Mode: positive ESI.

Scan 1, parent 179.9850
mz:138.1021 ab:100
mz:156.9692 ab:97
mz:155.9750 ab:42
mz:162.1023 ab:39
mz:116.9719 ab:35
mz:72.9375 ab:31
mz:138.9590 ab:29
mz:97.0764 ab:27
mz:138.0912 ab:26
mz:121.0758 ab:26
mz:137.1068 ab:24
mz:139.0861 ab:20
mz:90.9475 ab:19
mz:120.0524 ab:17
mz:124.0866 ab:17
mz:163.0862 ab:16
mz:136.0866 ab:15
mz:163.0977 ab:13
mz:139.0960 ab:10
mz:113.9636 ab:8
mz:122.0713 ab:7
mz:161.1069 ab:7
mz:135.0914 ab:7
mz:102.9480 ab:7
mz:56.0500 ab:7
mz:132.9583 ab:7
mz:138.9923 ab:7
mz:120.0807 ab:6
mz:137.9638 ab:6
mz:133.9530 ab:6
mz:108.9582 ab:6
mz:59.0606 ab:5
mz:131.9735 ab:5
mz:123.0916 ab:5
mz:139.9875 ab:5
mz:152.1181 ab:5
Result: Reads as inorganic or metal-containing ion. A better scan would help confirm this. Elutes at 11.8 min.

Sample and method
Source: Mus musculus
Acquired on: Q Exactive
Run details: strain: C57BL/6N; material: feces; time: day -1; method: C18 reverse phase, positive mode, Q Exactive; setting: chronic disruption of rhythms; treatment: vehicle (borate-buffered saline); social defeat: SD; latitude and longitude as deposited: 40.10 N, 107.25 W
Study: ONR Primary - Stool
Tags: GNPS, stool, sleep, metabolomics
